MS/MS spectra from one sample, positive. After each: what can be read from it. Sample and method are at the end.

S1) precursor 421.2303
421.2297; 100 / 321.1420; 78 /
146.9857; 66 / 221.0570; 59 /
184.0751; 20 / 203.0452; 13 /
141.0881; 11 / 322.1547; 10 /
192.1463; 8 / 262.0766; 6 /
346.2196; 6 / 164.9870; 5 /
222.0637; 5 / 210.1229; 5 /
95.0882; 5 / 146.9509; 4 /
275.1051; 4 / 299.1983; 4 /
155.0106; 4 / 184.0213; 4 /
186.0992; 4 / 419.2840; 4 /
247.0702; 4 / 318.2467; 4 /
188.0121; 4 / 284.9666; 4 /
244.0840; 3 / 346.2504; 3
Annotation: [M+Na]+ of C18H39O7P; best candidate, uncertain: Tri(butoxyethyl)phosphate, CCCCOCCOP(=O)(OCCOCCCC)OCCOCCCC. Observed at 8.4 min.

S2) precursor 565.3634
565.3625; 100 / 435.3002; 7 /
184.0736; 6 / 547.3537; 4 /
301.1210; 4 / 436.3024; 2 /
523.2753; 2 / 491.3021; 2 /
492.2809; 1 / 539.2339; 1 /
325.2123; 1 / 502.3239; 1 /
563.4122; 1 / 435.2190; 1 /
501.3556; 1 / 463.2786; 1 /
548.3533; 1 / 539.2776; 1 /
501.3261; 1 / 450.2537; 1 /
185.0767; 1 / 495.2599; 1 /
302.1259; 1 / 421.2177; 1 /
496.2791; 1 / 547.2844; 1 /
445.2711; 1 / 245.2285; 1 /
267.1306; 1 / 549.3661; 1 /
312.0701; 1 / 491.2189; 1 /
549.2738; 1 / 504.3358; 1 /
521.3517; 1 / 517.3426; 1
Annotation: Precursor loses H2O to 547.3537. Formula candidates: C31H53N2O5S+, score 0.28; C27H53N2O10+, score 0.12. Observed at 7.4 min.

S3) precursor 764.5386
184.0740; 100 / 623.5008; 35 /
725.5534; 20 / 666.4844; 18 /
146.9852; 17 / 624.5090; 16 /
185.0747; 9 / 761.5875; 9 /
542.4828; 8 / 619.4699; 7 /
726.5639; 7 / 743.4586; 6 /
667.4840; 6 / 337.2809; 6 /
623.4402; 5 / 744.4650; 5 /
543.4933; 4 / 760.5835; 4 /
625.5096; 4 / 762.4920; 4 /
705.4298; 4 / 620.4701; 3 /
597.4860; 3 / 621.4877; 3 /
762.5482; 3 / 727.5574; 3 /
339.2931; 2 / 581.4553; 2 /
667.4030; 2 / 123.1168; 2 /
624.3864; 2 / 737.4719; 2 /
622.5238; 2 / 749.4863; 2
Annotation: A weak lead: PC 32:1;O2, C40H78NO10P, [M+H]+. Observed at 8.8 min.

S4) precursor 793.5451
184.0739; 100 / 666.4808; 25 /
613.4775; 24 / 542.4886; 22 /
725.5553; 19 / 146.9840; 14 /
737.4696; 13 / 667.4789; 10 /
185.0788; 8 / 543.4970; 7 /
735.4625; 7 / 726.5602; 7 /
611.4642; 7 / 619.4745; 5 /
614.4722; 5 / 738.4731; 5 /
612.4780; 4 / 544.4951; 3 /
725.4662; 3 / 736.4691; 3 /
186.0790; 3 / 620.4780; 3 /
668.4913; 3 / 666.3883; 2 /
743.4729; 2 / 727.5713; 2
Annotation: Peaks explained: 619.4745 C41H63O4+, 146.9840 C4H4O4P+. A weak lead: PC 36:7, C44H74NO8P, [M+NH4]+. Observed at 8.8 min.

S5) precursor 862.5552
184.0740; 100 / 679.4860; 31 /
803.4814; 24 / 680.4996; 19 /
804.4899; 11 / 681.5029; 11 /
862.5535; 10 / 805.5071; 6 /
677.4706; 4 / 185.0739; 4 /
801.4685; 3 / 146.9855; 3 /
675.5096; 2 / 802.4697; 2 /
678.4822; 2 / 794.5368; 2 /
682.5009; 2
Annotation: Precursor loses C3H9N to 803.4814. Tentative composition C46H82NNaO10P+. Another ion of the same compound would help confirm this. Observed at 7.9 min.

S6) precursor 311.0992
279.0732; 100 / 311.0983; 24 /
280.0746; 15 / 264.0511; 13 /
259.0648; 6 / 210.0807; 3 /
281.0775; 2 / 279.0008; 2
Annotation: Precursor loses CH4O to 279.0732. [M+H]+ of C15H13F3N2O2; best candidate, uncertain: COC(=O)c1cccnc1Nc1cccc(C(F)(F)F)c1C. Observed at 7.4 min.
Ranked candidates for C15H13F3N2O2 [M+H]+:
- COC(=O)c1cccnc1Nc1cccc(C(F)(F)F)c1C: 0.54
- not listed: 0.46

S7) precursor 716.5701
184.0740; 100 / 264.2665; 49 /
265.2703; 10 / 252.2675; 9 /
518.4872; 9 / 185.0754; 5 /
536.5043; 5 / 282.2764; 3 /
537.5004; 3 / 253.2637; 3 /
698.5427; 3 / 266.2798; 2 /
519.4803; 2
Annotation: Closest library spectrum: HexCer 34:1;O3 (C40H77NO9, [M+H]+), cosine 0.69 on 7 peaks; too weak to name it. Observed at 8.6 min.

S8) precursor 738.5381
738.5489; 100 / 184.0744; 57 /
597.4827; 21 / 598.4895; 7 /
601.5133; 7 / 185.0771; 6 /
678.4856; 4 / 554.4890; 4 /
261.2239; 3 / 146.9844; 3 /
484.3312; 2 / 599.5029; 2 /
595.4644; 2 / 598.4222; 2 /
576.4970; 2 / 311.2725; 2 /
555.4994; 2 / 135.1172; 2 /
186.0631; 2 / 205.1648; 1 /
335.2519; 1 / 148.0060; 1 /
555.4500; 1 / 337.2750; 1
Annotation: Ion C42H77NO7P+, likely [M+H]+ of C42H76NO7P; structure open. Class: Glycerophospholipids. This scan alone may not settle the call. Observed at 8.5 min.

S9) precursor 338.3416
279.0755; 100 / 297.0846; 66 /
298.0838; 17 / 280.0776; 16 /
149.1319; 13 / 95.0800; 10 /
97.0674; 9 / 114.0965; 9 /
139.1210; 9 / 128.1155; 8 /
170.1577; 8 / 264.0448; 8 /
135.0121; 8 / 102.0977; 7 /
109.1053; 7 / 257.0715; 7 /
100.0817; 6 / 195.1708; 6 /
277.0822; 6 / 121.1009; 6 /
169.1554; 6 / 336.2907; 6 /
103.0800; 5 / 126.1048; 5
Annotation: Tentative composition C22H44NO+. This scan alone may not settle the call. Some main peaks are unassigned, so the spectrum may be mixed. Observed at 8.8 min.

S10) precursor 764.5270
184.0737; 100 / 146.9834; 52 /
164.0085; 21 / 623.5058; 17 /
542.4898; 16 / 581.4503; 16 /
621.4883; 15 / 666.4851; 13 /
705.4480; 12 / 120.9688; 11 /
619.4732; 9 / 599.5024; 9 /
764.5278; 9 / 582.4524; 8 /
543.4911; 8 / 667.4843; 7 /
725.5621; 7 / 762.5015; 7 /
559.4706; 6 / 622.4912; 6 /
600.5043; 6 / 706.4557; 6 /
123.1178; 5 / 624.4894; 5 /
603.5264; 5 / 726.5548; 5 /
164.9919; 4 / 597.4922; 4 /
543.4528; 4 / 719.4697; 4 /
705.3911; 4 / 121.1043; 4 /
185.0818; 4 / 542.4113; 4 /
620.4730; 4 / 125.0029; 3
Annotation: Precursor loses C2H8NO4P to 623.5058. Tentative composition C43H75NO8P+. Class: Glycerophospholipids. This scan alone may not settle the call. Observed at 8.9 min.

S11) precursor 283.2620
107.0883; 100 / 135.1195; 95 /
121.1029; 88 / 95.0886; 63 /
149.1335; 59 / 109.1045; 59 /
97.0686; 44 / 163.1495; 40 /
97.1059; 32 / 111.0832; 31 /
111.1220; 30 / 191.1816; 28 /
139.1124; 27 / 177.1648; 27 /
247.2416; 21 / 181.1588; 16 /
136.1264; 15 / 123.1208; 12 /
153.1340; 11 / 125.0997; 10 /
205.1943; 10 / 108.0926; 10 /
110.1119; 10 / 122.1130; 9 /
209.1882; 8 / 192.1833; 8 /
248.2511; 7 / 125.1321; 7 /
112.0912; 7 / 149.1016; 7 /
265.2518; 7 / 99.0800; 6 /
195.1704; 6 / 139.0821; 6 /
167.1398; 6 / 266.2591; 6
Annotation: Precursor loses 2 H2O to 247.2416. Tentative composition C18H35O2+. This scan alone may not settle the call. Some main peaks are unassigned, so the spectrum may be mixed. Observed at 7.6 min.

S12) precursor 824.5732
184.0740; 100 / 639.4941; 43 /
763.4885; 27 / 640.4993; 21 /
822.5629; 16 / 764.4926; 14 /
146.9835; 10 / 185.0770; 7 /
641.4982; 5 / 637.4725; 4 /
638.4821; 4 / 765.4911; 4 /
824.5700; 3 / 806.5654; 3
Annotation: Likely the lipid PC 38:5;O (C46H82NO9P, [M+H]+). Observed at 8.2 min.

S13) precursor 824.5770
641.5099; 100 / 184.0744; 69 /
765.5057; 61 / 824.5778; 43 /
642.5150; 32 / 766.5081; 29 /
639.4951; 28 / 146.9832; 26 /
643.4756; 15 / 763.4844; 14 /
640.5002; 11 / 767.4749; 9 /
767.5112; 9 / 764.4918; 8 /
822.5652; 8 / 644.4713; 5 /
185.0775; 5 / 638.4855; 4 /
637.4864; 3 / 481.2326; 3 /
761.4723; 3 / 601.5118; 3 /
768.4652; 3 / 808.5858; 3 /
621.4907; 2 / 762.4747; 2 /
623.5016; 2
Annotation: Precursor loses C3H9N to 765.5057. A weak lead: PC 36:2;O, C44H84NO9P, [M+Na]+. Observed at 8.7 min.

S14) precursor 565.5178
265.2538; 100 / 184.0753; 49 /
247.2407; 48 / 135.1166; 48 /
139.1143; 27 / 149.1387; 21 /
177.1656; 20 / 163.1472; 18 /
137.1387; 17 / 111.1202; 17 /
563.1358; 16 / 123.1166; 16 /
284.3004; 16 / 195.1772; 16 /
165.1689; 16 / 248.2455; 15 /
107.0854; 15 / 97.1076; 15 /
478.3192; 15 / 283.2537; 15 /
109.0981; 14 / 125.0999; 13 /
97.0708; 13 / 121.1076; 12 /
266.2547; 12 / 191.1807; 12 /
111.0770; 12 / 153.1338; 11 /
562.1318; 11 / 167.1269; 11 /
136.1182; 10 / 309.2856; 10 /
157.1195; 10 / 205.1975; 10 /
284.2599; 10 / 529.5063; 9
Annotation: Fragments with one fitting formula: 149.1387 C5H17N4O+, 135.1166 C10H15+, 123.1166 C9H15+, 107.0854 C8H11+. Observed at 7.7 min.

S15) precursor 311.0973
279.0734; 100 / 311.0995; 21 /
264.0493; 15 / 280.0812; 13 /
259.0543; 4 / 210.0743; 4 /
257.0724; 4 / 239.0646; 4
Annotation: [M+H]+ of C15H13F3N2O2; best candidate, uncertain: COC(=O)c1cccnc1Nc1cccc(C(F)(F)F)c1C. Observed at 8.7 min.
Ranked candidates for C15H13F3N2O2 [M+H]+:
- COC(=O)c1cccnc1Nc1cccc(C(F)(F)F)c1C: 0.53
- not listed: 0.47

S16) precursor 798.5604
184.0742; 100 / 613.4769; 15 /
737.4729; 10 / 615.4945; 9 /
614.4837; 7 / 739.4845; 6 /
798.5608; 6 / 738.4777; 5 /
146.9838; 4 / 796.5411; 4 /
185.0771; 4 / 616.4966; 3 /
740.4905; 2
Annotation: Likely the lipid PC 36:4;O (C44H80NO9P, [M+H]+). Observed at 8.6 min.

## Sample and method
Source given for the study: animalia
Mass spectrometer: maXis
Preparation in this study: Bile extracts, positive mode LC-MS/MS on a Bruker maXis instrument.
Method: positive mode LC-MS/MS, maXis
Material: bile
Title: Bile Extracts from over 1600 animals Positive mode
Keywords: Bile Acids, Animals, Bile Salts
